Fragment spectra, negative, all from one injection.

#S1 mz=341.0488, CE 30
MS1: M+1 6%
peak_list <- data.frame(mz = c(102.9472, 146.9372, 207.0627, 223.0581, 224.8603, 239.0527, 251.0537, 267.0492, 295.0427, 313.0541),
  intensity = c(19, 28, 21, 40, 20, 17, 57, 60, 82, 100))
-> Losses from the precursor: CO to 313.0541, C2H2O3 to 267.0492. Retention time: 12.3 min.

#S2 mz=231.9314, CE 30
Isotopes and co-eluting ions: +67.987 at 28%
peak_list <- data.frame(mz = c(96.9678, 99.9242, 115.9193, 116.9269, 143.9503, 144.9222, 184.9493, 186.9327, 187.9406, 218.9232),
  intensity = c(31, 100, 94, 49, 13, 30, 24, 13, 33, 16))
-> Likely inorganic or metal-containing ion. Confidence 0.80. Retention time: 10.9 min.

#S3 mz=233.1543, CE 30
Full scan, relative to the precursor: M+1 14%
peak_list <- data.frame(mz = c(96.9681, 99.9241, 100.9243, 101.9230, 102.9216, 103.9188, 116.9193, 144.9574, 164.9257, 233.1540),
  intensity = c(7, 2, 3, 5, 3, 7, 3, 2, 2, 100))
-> Likely inorganic or metal-containing ion. Confidence 0.80. Retention time: 11.9 min.

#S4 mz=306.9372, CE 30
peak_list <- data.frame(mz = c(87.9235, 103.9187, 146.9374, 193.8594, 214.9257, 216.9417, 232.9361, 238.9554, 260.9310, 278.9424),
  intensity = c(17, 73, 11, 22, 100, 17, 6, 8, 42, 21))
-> Likely inorganic or metal-containing ion. Confidence 0.80. Retention time: 11.3 min.

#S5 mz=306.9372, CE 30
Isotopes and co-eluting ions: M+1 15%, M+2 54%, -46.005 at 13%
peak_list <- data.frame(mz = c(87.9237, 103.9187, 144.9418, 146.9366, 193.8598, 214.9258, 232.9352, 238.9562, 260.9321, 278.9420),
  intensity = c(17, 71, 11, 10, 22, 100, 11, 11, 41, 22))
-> Likely inorganic or metal-containing ion. Confidence 0.80. Retention time: 10.8 min.

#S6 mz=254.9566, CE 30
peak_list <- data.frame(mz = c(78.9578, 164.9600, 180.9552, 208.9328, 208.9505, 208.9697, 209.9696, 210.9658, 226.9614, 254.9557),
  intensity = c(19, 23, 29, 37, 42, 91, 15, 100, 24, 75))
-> Likely inorganic or metal-containing ion. Confidence 0.80. Retention time: 10.8 min.

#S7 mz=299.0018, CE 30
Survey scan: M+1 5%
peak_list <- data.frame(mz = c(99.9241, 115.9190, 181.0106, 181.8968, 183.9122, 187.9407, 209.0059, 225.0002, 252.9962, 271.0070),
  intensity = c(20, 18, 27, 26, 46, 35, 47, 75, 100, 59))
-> Losses from the precursor: CO to 271.0070, CH2O2 to 252.9962. Retention time: 11.6 min.

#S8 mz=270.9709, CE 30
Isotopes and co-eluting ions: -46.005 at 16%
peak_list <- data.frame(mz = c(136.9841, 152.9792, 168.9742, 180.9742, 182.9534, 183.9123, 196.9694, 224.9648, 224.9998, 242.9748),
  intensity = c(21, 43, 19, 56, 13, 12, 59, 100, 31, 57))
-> Likely inorganic or metal-containing ion. Confidence 0.80. Retention time: 11.5 min.

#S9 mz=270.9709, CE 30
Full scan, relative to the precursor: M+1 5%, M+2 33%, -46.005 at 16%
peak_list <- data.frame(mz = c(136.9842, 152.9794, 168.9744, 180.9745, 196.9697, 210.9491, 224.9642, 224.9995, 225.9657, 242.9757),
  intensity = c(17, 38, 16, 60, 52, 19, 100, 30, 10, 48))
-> Likely inorganic or metal-containing ion. Confidence 0.80. Retention time: 11.0 min.

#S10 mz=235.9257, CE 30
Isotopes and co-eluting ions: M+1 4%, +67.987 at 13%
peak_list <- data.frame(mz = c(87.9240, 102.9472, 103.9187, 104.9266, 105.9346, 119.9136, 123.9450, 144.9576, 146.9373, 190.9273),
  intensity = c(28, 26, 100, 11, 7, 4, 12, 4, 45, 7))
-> Likely inorganic or metal-containing ion. Confidence 0.80. Retention time: 11.6 min.

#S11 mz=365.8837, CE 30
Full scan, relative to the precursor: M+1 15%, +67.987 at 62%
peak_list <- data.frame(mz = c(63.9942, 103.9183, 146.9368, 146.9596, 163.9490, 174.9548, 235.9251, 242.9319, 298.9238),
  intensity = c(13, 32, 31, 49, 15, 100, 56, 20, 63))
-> Likely inorganic or metal-containing ion. Confidence 0.80. Retention time: 11.3 min.

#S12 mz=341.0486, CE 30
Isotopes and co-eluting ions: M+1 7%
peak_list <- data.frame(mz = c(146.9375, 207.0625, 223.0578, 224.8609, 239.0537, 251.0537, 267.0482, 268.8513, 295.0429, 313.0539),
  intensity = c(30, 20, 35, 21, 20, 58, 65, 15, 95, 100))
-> Losses from the precursor: CO to 313.0539, C2H2O3 to 267.0482. Ranked ion formulas (unconfirmed): C10H17N2O7S2- (score 0.38, explains 66%). Retention time: 11.8 min.

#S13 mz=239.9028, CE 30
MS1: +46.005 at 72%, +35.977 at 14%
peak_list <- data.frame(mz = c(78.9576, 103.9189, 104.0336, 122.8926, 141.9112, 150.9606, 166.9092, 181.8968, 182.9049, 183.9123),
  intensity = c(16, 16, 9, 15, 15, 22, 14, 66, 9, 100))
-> Likely inorganic or metal-containing ion. Confidence 0.80. Retention time: 12.0 min.

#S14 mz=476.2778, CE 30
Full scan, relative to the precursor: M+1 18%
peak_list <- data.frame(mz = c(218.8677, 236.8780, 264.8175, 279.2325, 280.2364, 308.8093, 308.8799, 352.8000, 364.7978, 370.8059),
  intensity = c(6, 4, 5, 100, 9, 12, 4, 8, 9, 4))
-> Tentative composition C23H43NO7P-. Retention time: 11.1 min.

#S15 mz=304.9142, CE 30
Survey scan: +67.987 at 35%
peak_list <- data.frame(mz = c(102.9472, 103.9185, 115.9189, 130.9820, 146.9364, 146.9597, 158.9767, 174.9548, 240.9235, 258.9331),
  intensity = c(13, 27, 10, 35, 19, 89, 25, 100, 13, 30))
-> Likely inorganic or metal-containing ion. Confidence 0.80. Retention time: 11.3 min.

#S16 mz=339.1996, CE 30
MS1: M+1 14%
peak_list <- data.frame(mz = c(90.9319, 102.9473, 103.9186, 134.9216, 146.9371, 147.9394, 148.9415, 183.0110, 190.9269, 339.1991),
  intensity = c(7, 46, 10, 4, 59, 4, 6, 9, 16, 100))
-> Tentative composition C19H31O3S-. Some main peaks are unassigned, so the spectrum may be mixed. Retention time: 12.0 min.

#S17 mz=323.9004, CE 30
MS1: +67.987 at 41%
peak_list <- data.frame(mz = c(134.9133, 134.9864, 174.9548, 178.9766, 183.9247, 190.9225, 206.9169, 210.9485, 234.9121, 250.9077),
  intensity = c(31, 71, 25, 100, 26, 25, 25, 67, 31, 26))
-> Likely inorganic or metal-containing ion. Confidence 0.80. Retention time: 12.3 min.

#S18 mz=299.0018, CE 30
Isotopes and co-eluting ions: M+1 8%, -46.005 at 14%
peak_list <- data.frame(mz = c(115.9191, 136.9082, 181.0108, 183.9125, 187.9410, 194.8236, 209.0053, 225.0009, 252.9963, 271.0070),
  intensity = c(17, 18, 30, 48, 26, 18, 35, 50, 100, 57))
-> Losses from the precursor: CO to 271.0070, CH2O2 to 252.9963. Retention time: 12.4 min.

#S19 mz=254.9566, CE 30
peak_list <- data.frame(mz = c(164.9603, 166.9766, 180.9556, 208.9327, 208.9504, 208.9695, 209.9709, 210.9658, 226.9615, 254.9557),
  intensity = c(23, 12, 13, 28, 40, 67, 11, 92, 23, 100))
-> Likely inorganic or metal-containing ion. Confidence 0.80. Retention time: 12.2 min.

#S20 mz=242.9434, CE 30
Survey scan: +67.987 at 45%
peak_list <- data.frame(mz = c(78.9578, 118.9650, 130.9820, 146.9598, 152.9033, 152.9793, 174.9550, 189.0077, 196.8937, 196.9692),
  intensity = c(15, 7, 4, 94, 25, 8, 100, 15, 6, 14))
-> Likely inorganic or metal-containing ion. Confidence 0.80. Retention time: 11.1 min.

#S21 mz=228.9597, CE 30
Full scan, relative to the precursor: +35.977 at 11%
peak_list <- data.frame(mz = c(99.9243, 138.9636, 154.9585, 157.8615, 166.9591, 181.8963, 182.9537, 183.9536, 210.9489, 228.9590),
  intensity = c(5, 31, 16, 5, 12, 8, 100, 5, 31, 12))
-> Likely inorganic or metal-containing ion. Confidence 0.80. Retention time: 12.5 min.

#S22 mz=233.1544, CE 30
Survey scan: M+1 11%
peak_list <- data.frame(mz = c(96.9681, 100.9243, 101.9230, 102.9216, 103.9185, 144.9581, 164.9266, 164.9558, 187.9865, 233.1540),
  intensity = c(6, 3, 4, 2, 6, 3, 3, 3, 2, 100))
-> Likely inorganic or metal-containing ion. Confidence 0.80. Retention time: 12.5 min.

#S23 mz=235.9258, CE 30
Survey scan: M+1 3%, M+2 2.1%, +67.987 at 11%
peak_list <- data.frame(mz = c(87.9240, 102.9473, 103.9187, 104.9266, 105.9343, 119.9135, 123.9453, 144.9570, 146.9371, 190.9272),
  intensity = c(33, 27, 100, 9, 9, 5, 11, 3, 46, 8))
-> Likely inorganic or metal-containing ion. Confidence 0.80. Retention time: 12.5 min.

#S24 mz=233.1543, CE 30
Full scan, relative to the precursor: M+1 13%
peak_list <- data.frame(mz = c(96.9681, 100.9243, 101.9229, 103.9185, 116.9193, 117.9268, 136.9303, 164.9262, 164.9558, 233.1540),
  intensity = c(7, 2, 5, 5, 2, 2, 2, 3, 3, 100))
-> Likely inorganic or metal-containing ion. Confidence 0.80. Retention time: 11.1 min.

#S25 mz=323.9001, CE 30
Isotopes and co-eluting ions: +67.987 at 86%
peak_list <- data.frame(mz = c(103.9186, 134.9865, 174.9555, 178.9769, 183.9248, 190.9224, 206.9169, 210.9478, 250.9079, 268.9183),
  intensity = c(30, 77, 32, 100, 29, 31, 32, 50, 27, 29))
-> Likely inorganic or metal-containing ion. Confidence 0.80. Retention time: 11.5 min.

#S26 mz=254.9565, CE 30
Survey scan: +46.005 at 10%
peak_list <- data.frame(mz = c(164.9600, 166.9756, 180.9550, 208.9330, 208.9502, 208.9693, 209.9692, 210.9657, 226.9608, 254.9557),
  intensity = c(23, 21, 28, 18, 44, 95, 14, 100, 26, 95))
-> Likely inorganic or metal-containing ion. Confidence 0.80. Retention time: 11.6 min.

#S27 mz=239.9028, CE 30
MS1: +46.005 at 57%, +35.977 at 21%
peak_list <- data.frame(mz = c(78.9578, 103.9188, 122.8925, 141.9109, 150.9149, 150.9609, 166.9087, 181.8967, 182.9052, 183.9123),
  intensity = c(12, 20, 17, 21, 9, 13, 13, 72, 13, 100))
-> Likely inorganic or metal-containing ion. Confidence 0.80. Retention time: 12.5 min.

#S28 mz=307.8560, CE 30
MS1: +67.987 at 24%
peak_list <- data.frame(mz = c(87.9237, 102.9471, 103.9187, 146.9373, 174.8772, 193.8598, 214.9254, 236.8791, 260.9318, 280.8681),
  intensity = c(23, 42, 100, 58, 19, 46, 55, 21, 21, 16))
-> Likely inorganic or metal-containing ion. Confidence 0.80. Retention time: 11.3 min.

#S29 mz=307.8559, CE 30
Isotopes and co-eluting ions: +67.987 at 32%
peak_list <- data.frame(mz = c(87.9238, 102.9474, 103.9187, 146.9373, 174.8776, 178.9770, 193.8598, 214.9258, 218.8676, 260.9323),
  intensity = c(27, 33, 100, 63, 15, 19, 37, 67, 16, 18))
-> Likely inorganic or metal-containing ion. Confidence 0.80. Retention time: 12.5 min.

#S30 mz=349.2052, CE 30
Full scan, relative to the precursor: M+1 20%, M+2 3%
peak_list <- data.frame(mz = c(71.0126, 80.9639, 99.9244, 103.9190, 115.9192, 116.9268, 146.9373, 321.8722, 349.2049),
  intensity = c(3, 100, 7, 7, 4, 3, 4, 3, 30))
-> Tentative composition C17H33O5S-. Retention time: 11.9 min.

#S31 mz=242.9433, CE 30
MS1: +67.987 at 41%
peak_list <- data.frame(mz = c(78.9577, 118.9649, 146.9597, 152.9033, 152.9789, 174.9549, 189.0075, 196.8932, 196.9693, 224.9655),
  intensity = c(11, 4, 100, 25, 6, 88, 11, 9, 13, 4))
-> Likely inorganic or metal-containing ion. Confidence 0.80. Retention time: 12.5 min.

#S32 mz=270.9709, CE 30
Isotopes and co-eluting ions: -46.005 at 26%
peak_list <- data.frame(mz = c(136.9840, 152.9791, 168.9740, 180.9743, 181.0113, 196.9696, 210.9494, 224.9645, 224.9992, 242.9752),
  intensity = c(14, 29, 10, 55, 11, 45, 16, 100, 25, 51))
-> Likely inorganic or metal-containing ion. Confidence 0.80. Retention time: 12.1 min.

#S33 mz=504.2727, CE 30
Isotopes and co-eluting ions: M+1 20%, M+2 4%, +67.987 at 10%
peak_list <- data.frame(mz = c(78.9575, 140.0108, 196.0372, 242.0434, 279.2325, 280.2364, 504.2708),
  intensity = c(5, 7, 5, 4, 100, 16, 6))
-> Not annotated. Retention time: 12.3 min.

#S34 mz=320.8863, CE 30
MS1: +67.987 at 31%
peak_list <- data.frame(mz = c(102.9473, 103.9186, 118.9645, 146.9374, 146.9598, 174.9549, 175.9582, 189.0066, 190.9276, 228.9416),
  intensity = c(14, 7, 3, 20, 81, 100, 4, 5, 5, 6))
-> Likely inorganic or metal-containing ion. Confidence 0.80. Retention time: 11.9 min.

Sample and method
Organism listed for the study: Reticulitermes speratus
Instrument: Q Exactive
Sample metadata: isolate: SMC_MT552; organism: Reticulitermes speratus; tissue: Soldier midgut content
